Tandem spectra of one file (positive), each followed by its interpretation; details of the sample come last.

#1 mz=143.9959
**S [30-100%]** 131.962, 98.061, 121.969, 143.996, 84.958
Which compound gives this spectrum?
Reads as inorganic or metal-containing ion. This scan alone may not settle the call. Estimated probability 0.68. RT 6.8 min.

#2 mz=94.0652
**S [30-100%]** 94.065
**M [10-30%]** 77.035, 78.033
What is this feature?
Tentative composition C6H8N+. This ion alone may not settle the call. RT 8.9 min.

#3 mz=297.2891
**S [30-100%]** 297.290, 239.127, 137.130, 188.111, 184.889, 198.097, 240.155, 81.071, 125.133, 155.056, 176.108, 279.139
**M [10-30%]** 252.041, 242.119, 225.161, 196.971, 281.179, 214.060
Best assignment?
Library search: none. Formula: undetermined. Low-mass fragments fit 125.133 C9H17+, 81.071 C6H9+. RT 9.0 min.

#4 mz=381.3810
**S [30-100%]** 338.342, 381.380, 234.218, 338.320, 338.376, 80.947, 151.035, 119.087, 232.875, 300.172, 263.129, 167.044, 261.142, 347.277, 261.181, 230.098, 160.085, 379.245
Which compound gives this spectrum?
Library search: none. Formula: undetermined. Precursor loses HNCO to 338.376. RT 9.0 min.

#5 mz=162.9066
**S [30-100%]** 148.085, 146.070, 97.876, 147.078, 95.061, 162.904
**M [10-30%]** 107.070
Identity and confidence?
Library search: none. Formula: undetermined. RT 9.5 min.

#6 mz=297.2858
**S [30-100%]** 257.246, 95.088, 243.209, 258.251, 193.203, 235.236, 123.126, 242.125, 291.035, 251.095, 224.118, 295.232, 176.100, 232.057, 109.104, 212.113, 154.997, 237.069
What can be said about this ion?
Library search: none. Formula: undetermined. RT 7.5 min.

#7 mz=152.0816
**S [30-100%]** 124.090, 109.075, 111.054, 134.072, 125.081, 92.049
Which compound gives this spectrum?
The ion is C7H10N3O+. RT 9.0 min.

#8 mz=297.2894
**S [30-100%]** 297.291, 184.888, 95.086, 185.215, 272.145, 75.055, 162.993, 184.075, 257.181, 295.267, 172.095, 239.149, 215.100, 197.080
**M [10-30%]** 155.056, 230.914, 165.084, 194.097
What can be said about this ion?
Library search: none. Formula: undetermined. Low-mass fragments fit 95.086 C7H11+, 75.055 C2H7N2O+. RT 9.5 min.

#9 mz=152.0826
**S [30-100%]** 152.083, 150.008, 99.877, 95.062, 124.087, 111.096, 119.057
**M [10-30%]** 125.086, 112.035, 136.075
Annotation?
Tentative composition C7H10N3O+. This scan alone may not settle the call. RT 9.4 min.

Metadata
Source: Homo sapiens
Instrument: maXis (Bruker Daltonics maXis series)
Study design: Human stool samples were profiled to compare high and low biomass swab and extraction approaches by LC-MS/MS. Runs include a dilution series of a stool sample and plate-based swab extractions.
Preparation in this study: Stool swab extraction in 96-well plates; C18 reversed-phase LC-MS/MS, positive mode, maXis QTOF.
Material: human stool
Dataset: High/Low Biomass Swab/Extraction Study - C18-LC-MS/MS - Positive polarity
Tags: HighBiomass, LowBiomass
MassIVE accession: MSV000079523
